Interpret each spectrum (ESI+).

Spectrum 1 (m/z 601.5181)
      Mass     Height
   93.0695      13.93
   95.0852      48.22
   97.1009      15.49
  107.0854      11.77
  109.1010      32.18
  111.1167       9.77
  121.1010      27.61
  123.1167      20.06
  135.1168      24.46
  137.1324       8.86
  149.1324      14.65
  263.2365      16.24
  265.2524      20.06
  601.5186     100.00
Ion C39H69O4+, likely [M+H-H2O]+ of C39H70O5; structure open. Estimated probability 0.84. It comes off at 15.6 min.
Annotated peaks: 601.5186 = precursor | 265.2524 = C18H33O+ | 263.2365 = C18H31O+ | 149.1324 = C11H17+ | 137.1324 = C10H17+ | 135.1168 = C10H15+ | 123.1167 = C9H15+ | 121.1010 = C9H13+ | 111.1167 = C8H15+ | 109.1010 = C8H13+ | 107.0854 = C8H11+ | 97.1009 = C7H13+ | 95.0852 = C7H11+ | 93.0695 = C7H9+

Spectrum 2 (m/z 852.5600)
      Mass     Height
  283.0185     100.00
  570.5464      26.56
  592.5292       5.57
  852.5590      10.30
Tentative composition C48H79NNaO10+. This ion alone may not settle the call. It comes off at 15.8 min.

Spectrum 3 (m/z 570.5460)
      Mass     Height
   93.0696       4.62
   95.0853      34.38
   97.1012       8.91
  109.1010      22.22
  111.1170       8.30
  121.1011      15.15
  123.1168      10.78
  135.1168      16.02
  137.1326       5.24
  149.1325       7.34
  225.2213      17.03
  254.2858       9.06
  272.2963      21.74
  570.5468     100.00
By mass alone: 149.1325 C11H17+, 137.1326 C10H17+, 135.1168 C10H15+, 123.1168 C9H15+, 121.1011 C9H13+, 111.1170 C8H15+, 109.1010 C8H13+, 97.1012 C7H13+, 95.0853 C7H11+, 93.0696 C7H9+. Formula: undetermined. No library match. It comes off at 16.3 min.

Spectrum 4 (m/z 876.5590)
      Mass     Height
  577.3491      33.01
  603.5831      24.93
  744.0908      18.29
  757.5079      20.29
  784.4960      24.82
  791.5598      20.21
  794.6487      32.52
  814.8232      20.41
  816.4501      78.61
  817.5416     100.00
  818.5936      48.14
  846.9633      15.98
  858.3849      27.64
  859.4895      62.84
Tentative composition C45H83NO13P+. A better scan would help confirm this. Some main peaks are unassigned, so the spectrum may be mixed. It comes off at 15.1 min.

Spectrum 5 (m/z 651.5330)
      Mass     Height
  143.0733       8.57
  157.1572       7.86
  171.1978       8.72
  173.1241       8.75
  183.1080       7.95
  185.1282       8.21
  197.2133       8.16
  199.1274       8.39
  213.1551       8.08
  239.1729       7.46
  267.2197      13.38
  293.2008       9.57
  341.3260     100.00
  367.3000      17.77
Ion formula C43H71O4+; adduct and structure open. A better scan would help confirm this. Some main peaks are unassigned, so the spectrum may be mixed. It comes off at 16.8 min.

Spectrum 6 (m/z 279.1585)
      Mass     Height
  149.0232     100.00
Ion C16H23O4+, likely [M+H]+ of C16H22O4; structure open. Likely class: Benzene and substituted derivatives. A better scan would help confirm this. Estimated probability 0.72. It comes off at 15.3 min.
Annotated peaks: 149.0232 = C8H5O3+
Possible structures for C16H22O4 [M+H]+ (probability): Dibutyl phthalate, CCCCOC(=O)c1ccccc1C(=O)OCCCC: 0.25 | Diisobutyl phthalate, CC(C)COC(=O)c1ccccc1C(=O)OCC(C)C: 0.07 | Octyl hydrogen phthalate, CCCCCCCCOC(=O)c1ccccc1C(=O)O: 0.06 | other: 0.62

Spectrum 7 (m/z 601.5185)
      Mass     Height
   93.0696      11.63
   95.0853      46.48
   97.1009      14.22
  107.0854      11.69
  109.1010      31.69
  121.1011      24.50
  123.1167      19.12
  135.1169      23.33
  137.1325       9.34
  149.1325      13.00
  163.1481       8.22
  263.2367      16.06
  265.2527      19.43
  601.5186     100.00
Ion C39H69O4+, likely [M+H-H2O]+ of C39H70O5; structure open. Estimated probability 0.84. It comes off at 15.5 min.
Annotated peaks: 601.5186 = precursor | 265.2527 = C18H33O+ | 263.2367 = C18H31O+ | 163.1481 = C12H19+ | 149.1325 = C11H17+ | 137.1325 = C10H17+ | 135.1169 = C10H15+ | 123.1167 = C9H15+ | 121.1011 = C9H13+ | 109.1010 = C8H13+ | 107.0854 = C8H11+ | 97.1009 = C7H13+ | 95.0853 = C7H11+ | 93.0696 = C7H9+

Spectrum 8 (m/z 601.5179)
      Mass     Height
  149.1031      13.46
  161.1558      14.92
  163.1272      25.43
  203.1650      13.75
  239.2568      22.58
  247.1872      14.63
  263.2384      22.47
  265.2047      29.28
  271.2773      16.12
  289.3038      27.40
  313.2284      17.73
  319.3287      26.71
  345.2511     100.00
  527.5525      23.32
Tentative composition C39H69O4+. Some main peaks are unassigned, so the spectrum may be mixed. It comes off at 16.0 min.

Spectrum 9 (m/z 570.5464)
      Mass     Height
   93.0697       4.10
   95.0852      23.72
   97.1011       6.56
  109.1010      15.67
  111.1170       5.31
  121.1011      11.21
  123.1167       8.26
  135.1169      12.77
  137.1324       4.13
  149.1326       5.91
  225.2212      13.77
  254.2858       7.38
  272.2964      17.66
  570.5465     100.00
By mass alone: 149.1326 C11H17+, 137.1324 C10H17+, 135.1169 C10H15+, 123.1167 C9H15+, 121.1011 C9H13+, 111.1170 C8H15+, 109.1010 C8H13+, 97.1011 C7H13+, 95.0852 C7H11+, 93.0697 C7H9+. Formula: undetermined. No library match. It comes off at 15.8 min.

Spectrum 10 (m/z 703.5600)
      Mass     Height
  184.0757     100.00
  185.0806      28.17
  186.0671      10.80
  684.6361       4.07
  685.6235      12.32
Tentative formulas, best first: C42H75N2O6+ (score 0.09, explains 77%). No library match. It comes off at 16.4 min.

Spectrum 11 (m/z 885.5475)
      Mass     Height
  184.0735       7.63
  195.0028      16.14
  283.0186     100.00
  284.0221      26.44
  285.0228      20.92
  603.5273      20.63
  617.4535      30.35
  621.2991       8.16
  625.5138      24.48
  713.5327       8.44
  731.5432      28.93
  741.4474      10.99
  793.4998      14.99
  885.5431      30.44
Tentative composition C47H82O13P+. It comes off at 15.4 min.

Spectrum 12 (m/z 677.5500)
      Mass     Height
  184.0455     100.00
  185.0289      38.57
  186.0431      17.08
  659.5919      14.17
Tentative composition C37H76N2O6P+. What was isolated is the M+2 isotope of that ion. It comes off at 16.2 min.

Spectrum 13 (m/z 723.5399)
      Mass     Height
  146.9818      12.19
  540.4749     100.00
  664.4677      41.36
A weak lead: SM 34:2;O2, C39H77N2O6P, [M+Na]+. Estimated probability 0.55. It comes off at 16.7 min.
Annotated peaks: 664.4677 = C36H68NNaO6P+ | 146.9818 = C2H5NaO4P+

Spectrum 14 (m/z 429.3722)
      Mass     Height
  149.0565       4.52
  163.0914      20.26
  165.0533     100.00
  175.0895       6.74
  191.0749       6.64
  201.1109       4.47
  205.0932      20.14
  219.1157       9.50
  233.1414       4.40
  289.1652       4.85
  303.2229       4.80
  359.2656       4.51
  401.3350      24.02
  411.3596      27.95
Ion formula C29H49O2+; adduct and structure open. A better scan would help confirm this. Some main peaks are unassigned, so the spectrum may be mixed. It comes off at 15.9 min.

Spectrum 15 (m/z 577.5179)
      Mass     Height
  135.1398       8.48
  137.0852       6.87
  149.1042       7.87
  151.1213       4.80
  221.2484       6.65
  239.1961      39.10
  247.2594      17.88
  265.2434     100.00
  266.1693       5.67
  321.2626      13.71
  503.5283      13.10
Ion formula C37H69O4+; adduct and structure open. A better scan would help confirm this. Some main peaks are unassigned, so the spectrum may be mixed. It comes off at 16.9 min.

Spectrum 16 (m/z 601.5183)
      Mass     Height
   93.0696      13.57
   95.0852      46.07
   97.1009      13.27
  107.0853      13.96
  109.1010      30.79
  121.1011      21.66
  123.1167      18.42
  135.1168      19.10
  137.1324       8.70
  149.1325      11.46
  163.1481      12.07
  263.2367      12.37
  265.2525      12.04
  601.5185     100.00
Ion C39H69O4+, likely [M+H-H2O]+ of C39H70O5; structure open. Estimated probability 0.84. It comes off at 15.9 min.
Annotated peaks: 601.5185 = precursor | 265.2525 = C18H33O+ | 263.2367 = C18H31O+ | 163.1481 = C12H19+ | 149.1325 = C11H17+ | 137.1324 = C10H17+ | 135.1168 = C10H15+ | 123.1167 = C9H15+ | 121.1011 = C9H13+ | 109.1010 = C8H13+ | 107.0853 = C8H11+ | 97.1009 = C7H13+ | 95.0852 = C7H11+ | 93.0696 = C7H9+

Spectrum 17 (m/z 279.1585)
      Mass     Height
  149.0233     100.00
Ion C16H23O4+, likely [M+H]+ of C16H22O4; structure open. A better scan would help confirm this. Estimated probability 0.75. It comes off at 16.5 min.
Annotated peaks: 149.0233 = C8H5O3+
Possible structures for C16H22O4 [M+H]+ (probability): Diisobutyl phthalate, CC(C)COC(=O)c1ccccc1C(=O)OCC(C)C: 0.27 | Octyl hydrogen phthalate, CCCCCCCCOC(=O)c1ccccc1C(=O)O: 0.06 | Dibutyl phthalate, CCCCOC(=O)c1ccccc1C(=O)OCCCC: 0.06 | other: 0.61

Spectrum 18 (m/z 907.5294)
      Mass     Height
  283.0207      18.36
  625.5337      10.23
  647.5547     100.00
Ion C47H81NaO13P+, likely [M+Na]+ of C47H81O13P; structure open. A better scan would help confirm this. Estimated probability 0.91. It comes off at 15.4 min.

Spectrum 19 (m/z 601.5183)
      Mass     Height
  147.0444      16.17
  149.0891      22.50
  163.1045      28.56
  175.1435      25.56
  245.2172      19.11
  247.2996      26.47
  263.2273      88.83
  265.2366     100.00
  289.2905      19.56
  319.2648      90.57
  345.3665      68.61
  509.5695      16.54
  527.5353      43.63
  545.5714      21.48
Tentative composition C39H69O4+. A better scan would help confirm this. Some main peaks are unassigned, so the spectrum may be mixed. It comes off at 15.9 min.

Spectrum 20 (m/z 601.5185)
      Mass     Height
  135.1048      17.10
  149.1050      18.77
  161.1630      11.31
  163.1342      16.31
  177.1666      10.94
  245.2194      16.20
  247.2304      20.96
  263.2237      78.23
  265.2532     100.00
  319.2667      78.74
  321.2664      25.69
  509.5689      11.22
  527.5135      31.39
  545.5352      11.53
Tentative composition C39H69O4+. It comes off at 15.5 min.

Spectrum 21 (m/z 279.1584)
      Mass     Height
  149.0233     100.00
Ion C16H23O4+, likely [M+H]+ of C16H22O4; structure open. Likely class: Benzene and substituted derivatives. Estimated probability 0.72. It comes off at 15.8 min.
Annotated peaks: 149.0233 = C8H5O3+
Possible structures for C16H22O4 [M+H]+ (probability): Dibutyl phthalate, CCCCOC(=O)c1ccccc1C(=O)OCCCC: 0.29 | Diisobutyl phthalate, CC(C)COC(=O)c1ccccc1C(=O)OCC(C)C: 0.08 | Octyl hydrogen phthalate, CCCCCCCCOC(=O)c1ccccc1C(=O)O: 0.06 | 2-Methyl butyl propyl phthalate, CCCOC(=O)c1ccccc1C(=O)OCC(C)CC: 0.03 | other: 0.54

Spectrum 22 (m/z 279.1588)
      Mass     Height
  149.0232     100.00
Ion C16H23O4+, likely [M+H]+ of C16H22O4; structure open. Likely class: Benzene and substituted derivatives. Estimated probability 0.88. It comes off at 15.0 min.
Annotated peaks: 149.0232 = C8H5O3+
Possible structures for C16H22O4 [M+H]+ (probability): Diisobutyl phthalate, CC(C)COC(=O)c1ccccc1C(=O)OCC(C)C: 0.29 | Dibutyl phthalate, CCCCOC(=O)c1ccccc1C(=O)OCCCC: 0.08 | Octyl hydrogen phthalate, CCCCCCCCOC(=O)c1ccccc1C(=O)O: 0.06 | other: 0.57

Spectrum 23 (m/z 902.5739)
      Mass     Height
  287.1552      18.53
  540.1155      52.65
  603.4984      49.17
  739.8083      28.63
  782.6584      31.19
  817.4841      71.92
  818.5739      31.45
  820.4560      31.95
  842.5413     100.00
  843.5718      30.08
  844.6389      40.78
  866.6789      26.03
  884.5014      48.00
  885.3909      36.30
Ion formula C47H85NO13P+; adduct and structure open. This ion alone may not settle the call. It comes off at 15.7 min.

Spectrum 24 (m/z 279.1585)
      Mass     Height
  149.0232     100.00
Ion C16H23O4+, likely [M+H]+ of C16H22O4; structure open. Estimated probability 0.84. It comes off at 15.6 min.
Annotated peaks: 149.0232 = C8H5O3+
Possible structures for C16H22O4 [M+H]+ (probability): Diisobutyl phthalate, CC(C)COC(=O)c1ccccc1C(=O)OCC(C)C: 0.28 | Dibutyl phthalate, CCCCOC(=O)c1ccccc1C(=O)OCCCC: 0.07 | Octyl hydrogen phthalate, CCCCCCCCOC(=O)c1ccccc1C(=O)O: 0.05 | other: 0.60

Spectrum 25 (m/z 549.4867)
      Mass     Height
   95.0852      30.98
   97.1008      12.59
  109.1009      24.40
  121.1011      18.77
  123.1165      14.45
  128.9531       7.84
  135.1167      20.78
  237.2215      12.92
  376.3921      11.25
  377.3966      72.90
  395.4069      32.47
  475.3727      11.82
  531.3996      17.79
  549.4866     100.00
Ion formula C35H65O4+; adduct and structure open. It comes off at 14.9 min.

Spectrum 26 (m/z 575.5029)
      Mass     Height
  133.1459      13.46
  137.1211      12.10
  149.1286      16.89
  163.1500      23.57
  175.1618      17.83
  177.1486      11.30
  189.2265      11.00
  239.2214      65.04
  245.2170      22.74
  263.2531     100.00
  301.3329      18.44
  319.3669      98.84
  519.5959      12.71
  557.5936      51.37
Ion formula C37H67O4+; adduct and structure open. A better scan would help confirm this. Some main peaks are unassigned, so the spectrum may be mixed. It comes off at 15.5 min.

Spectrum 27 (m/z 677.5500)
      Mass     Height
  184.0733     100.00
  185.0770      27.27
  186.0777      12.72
Reads as inorganic or metal-containing ion. A better scan would help confirm this. Estimated probability 0.78. It comes off at 16.0 min.

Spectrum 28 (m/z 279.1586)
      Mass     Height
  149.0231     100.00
Ion C16H23O4+, likely [M+H]+ of C16H22O4; structure open. Estimated probability 0.77. It comes off at 14.8 min.
Annotated peaks: 149.0231 = C8H5O3+
Possible structures for C16H22O4 [M+H]+ (probability): Dibutyl phthalate, CCCCOC(=O)c1ccccc1C(=O)OCCCC: 0.27 | Diisobutyl phthalate, CC(C)COC(=O)c1ccccc1C(=O)OCC(C)C: 0.08 | Octyl hydrogen phthalate, CCCCCCCCOC(=O)c1ccccc1C(=O)O: 0.07 | other: 0.58

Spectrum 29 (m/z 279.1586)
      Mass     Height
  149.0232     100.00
Ion C16H23O4+, likely [M+H]+ of C16H22O4; structure open. Estimated probability 0.79. It comes off at 16.0 min.
Annotated peaks: 149.0232 = C8H5O3+
Possible structures for C16H22O4 [M+H]+ (probability): Dibutyl phthalate, CCCCOC(=O)c1ccccc1C(=O)OCCCC: 0.29 | Diisobutyl phthalate, CC(C)COC(=O)c1ccccc1C(=O)OCC(C)C: 0.08 | Octyl hydrogen phthalate, CCCCCCCCOC(=O)c1ccccc1C(=O)O: 0.07 | other: 0.56

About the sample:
Organism: Homo sapiens
Mass spectrometer: LTQ Velos ETD
This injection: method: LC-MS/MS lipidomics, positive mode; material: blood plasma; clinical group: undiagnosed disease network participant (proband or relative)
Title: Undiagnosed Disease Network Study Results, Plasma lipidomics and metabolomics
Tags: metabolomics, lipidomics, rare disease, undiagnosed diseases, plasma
